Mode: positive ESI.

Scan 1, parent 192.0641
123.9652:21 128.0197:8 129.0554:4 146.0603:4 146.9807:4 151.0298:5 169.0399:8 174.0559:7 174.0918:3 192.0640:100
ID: Best ion formula, uncertain: C8H11NNaO3+. This ion alone may not settle the call. RT 1.4 min.

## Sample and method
Organisms in the study include: Epicoccum, Bacillus
Acquired on: Q Exactive
Preparation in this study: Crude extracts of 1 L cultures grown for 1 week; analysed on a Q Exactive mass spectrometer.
Sample metadata: material: crude extract of culture; setting: light; time: 1 week
Project: Florida Citrus Strains crude extracts - 02212020
Tags: citrus
